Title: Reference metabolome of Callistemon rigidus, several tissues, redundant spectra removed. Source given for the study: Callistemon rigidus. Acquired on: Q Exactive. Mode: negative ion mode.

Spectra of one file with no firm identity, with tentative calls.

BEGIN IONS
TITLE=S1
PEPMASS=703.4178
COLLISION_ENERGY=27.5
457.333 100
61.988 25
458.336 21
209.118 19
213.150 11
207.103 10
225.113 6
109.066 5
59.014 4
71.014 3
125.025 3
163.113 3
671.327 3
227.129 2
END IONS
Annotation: Ion formula probably C38H59N2O10-. Confidence 0.54.
Peak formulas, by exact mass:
  457.333 C29H45O4-
  225.113 C12H17O4-
  213.150 C12H21O3-
  209.118 C12H17O3-
  207.103 C12H15O3-
  109.066 C7H9O-

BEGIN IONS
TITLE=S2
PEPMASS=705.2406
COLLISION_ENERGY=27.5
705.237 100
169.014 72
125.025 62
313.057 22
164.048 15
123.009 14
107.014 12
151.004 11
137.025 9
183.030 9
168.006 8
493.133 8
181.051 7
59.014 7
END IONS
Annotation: Low-mass fragments fit 125.025 C6H5O3-, 59.014 C2H3O2-.

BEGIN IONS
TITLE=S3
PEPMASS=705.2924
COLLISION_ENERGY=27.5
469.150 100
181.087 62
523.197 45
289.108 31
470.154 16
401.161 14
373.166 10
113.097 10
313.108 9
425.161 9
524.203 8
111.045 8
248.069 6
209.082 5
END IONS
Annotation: Low-mass fragments fit 113.097 C7H13O-, 111.045 C6H7O2-. Ranked ion formulas (unconfirmed): C40H41N4O8- (100% of fragment height).

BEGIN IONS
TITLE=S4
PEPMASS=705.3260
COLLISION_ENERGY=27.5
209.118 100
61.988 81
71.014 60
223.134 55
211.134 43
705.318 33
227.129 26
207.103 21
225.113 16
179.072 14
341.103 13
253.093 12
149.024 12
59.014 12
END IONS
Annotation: Low-mass fragments fit 71.014 C3H3O2-, 59.014 C2H3O2-.

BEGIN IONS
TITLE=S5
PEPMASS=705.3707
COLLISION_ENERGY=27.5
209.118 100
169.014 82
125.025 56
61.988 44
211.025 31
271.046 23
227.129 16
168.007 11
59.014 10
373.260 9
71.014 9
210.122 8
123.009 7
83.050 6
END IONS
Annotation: Low-mass fragments fit 125.025 C6H5O3-, 83.050 C5H7O-, 71.014 C3H3O2-, 59.014 C2H3O2-.

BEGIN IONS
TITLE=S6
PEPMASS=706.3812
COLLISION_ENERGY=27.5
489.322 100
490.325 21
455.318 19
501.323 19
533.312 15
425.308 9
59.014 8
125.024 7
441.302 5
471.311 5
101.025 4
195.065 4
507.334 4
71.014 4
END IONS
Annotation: Ranked ion formulas (unconfirmed): C37H56NO12- (90% of fragment height). The first would be C37H57NO12 as [M-H]-. Under C37H56NO12-: fragments: 533.312 C30H45O8-, 507.334 C29H47O7-, 501.323 C30H45O6-, 489.322 C29H45O6-, 471.311 C29H43O5-, 455.318 C29H43O4-, 441.302 C28H41O4-, 425.308 C28H41O3-, 125.024 C6H5O3-, 101.025 C4H5O3-, 71.014 C3H3O2-, 59.014 C2H3O2-.

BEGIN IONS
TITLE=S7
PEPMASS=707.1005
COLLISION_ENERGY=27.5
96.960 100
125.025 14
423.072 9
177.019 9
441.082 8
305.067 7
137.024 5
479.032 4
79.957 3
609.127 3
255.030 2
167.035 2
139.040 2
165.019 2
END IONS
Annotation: Low-mass fragments fit 125.025 C6H5O3-. Ranked ion formulas (unconfirmed): C33H27N2O12S2- (100% of fragment height).

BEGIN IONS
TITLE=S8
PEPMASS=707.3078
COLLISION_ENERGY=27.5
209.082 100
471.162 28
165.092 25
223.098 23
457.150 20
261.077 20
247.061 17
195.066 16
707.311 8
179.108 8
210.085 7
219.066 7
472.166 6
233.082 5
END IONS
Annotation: Ion formula probably C39H47O12-. Confidence 0.62.
Peak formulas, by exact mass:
  707.311 C39H47O12- (precursor)
  457.150 C24H25O9-
  261.077 C14H13O5-
  247.061 C13H11O5-
  233.082 C13H13O4-
  223.098 C12H15O4-
  219.066 C12H11O4-
  209.082 C11H13O4-
  195.066 C10H11O4-
  179.108 C11H15O2-
  165.092 C10H13O2-

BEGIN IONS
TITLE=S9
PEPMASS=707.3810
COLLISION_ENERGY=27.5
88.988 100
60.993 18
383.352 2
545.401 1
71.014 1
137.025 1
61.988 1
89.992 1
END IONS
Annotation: Ranked ion formulas (unconfirmed): C41H55O10- (90% of fragment height). The first would be C41H56O10 as [M-H]-. Under C41H55O10-: fragments: 88.988 C2HO4-, 60.993 CHO3-.

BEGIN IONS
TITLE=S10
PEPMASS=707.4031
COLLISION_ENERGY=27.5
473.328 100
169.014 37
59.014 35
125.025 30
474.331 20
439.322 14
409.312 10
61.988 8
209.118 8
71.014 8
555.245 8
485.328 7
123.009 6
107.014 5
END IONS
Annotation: Ion formula probably C38H59O12-. Confidence 0.63.
Peak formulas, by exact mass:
  555.245 C27H39O12-
  485.328 C30H45O5-
  473.328 C29H45O5-
  439.322 C29H43O3-
  409.312 C28H41O2-
  209.118 C12H17O3-
  169.014 C7H5O5-
  125.025 C6H5O3-
  71.014 C3H3O2-
  59.014 C2H3O2-

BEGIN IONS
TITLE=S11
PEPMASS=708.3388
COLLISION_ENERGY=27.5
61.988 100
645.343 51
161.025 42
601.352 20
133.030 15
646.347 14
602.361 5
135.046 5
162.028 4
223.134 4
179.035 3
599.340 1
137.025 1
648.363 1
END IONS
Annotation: Ranked ion formulas (unconfirmed): C39H50NO11- (85% of fragment height). Under C39H50NO11-: fragments: 601.352 C38H49O6-, 161.025 C9H5O3-, 135.046 C8H7O2-, 133.030 C8H5O2-.

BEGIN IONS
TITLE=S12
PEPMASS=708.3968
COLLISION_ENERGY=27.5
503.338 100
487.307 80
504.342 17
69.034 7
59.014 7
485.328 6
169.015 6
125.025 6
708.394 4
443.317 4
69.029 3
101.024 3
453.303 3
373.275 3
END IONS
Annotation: Low-mass fragments fit 125.025 C6H5O3-, 59.014 C2H3O2-.

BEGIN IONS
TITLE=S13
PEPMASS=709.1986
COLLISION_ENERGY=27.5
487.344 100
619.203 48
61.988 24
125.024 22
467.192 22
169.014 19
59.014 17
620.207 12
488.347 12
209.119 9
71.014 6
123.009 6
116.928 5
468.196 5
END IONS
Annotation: Ion formula probably C32H37O18-.

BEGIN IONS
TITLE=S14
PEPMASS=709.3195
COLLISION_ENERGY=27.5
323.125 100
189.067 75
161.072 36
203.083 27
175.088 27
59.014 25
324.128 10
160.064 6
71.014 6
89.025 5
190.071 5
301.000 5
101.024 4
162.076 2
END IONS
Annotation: Low-mass fragments fit 89.025 C3H5O3-, 71.014 C3H3O2-, 59.014 C2H3O2-. Ranked ion formulas (unconfirmed): C34H49N2O14- (91% of fragment height).

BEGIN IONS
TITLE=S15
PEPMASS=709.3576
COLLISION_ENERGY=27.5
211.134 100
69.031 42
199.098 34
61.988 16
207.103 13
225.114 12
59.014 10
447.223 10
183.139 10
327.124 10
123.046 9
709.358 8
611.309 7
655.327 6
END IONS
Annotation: Low-mass fragments fit 123.046 C7H7O2-, 59.014 C2H3O2-.

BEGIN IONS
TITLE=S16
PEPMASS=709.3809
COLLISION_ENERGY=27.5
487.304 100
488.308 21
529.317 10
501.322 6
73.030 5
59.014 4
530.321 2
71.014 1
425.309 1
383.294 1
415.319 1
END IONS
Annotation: Composition C37H57O13-; not identified further.

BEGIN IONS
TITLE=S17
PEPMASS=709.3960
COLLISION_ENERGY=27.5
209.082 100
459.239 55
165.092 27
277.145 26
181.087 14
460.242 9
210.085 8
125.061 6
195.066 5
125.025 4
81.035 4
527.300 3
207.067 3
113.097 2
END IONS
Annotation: Ion formula probably C41H57O10-. Confidence 0.68.
Peak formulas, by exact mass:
  459.239 C26H35O7-
  277.145 C16H21O4-
  209.082 C11H13O4-
  195.066 C10H11O4-
  181.087 C10H13O3-
  165.092 C10H13O2-
  125.061 C7H9O2-
  125.025 C6H5O3-

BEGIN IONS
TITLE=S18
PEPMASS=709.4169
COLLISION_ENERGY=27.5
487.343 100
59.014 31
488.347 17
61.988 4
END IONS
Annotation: [M+CH3COO]- of C36H58O10; a weak lead is Rosamultin, CC1CCC2(C(=O)OC3OC(CO)C(O)C(O)C3O)CCC3(C)C(=CCC4C5(C)CC(O)C(O)C(C)(C)C5CCC43C)C2C1(C)O or something close to it. Likely class: Prenol lipids. Confidence 0.66.
Peak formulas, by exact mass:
  487.343 C30H47O5-
  59.014 C2H3O2-
Possible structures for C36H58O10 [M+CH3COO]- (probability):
  Pedunculoside, CC1CCC2(C(=O)OC3OC(CO)C(O)C(O)C3O)CCC3(C)C(=CCC4C5(C)CCC(O)C(C)(CO)C5CCC43C)C2C1(C)O: 0.19
  Arjunglucoside II, CC1(C)CCC2(C(=O)OC3OC(CO)C(O)C(O)C3O)CCC3(C)C(=CCC4C5(C)CC(O)C(O)C(C)(CO)C5CCC43C)C2C1: 0.17
  Rosamultin, CC1CCC2(C(=O)OC3OC(CO)C(O)C(O)C3O)CCC3(C)C(=CCC4C5(C)CC(O)C(O)C(C)(C)C5CCC43C)C2C1(C)O: 0.09
  CC1(C)CCC2(C(=O)OC3OC(CO)C(O)C(O)C3O)CCC3(C)C(=CCC4C5(C)CC(O)C(O)C(C)(C)C5CCC43C)C2C1O: 0.06
  CC1(C)CCC2(C(=O)OC3OC(CO)C(O)C(O)C3O)CCC3(C)C(=CCC4C5(C)CCC(O)C(C)(CO)C5CCC43C)C2C1O: 0.03
  none of these: 0.46

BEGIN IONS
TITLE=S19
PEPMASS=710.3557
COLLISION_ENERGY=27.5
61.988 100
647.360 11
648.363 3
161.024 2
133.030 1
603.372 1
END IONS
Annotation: Ranked ion formulas (unconfirmed): C39H52NO11- (91% of fragment height).

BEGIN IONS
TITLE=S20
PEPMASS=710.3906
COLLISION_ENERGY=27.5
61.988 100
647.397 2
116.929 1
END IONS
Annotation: Ion formula probably C40H56NO10-. Confidence 0.59.

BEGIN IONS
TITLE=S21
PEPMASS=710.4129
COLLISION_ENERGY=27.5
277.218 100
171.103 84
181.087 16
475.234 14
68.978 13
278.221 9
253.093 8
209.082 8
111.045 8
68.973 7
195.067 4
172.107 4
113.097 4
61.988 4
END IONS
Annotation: Low-mass fragments fit 171.103 C9H15O3-, 111.045 C6H7O2-.

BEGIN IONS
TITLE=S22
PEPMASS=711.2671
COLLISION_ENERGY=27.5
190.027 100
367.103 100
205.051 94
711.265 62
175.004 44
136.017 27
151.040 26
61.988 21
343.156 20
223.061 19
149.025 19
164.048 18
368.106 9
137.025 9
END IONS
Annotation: Ranked ion formulas (unconfirmed): C38H39N4O10- (94% of fragment height).

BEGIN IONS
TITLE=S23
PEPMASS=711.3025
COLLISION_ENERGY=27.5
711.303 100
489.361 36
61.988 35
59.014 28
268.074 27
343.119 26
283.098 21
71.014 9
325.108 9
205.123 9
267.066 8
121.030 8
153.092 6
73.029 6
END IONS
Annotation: Low-mass fragments fit 73.029 C3H5O2-, 71.014 C3H3O2-, 59.014 C2H3O2-.

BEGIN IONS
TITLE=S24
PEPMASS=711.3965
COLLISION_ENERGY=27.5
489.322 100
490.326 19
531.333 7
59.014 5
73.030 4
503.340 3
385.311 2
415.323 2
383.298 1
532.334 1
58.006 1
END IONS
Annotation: Likely formula C35H56O11 ([M+CH3COO]-, ion C37H59O13-). Confidence 0.74.
Peak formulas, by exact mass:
  531.333 C31H47O7-
  489.322 C29H45O6-
  59.014 C2H3O2-

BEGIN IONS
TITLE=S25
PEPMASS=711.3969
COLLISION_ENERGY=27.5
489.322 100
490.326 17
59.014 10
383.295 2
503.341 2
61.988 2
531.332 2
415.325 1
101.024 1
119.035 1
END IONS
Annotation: Likely formula C35H56O11 ([M+CH3COO]-, ion C37H59O13-). Confidence 0.74.
Peak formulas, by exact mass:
  489.322 C29H45O6-
  59.014 C2H3O2-

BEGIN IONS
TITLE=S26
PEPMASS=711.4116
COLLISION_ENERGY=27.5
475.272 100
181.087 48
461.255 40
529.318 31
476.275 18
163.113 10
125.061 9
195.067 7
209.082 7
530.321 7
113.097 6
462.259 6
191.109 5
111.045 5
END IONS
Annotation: Ion formula probably C41H59O10-. Confidence 0.63.
Peak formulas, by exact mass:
  529.318 C31H45O7-
  475.272 C27H39O7-
  461.255 C26H37O7-
  209.082 C11H13O4-
  195.067 C10H11O4-
  191.109 C12H15O2-
  181.087 C10H13O3-
  163.113 C11H15O-
  125.061 C7H9O2-
  113.097 C7H13O-
  111.045 C6H7O2-

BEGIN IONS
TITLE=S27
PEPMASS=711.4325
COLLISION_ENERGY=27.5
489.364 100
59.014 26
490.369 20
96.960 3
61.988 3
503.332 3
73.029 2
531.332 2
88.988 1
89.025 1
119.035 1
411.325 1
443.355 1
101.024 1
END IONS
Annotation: Likely formula C36H60O10 ([M+CH3COO]-, ion C38H63O12-).

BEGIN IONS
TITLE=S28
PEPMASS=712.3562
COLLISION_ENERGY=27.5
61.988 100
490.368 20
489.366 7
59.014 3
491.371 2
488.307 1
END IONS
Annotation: Ranked ion formulas (unconfirmed): C36H58NO9S2- (100% of fragment height).

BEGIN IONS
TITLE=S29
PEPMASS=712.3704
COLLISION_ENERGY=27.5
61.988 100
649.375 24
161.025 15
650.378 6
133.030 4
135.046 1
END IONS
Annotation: Ranked ion formulas (unconfirmed): C39H54NO11- (90% of fragment height). Under C39H54NO11-: fragments: 161.025 C9H5O3-, 133.030 C8H5O2-.
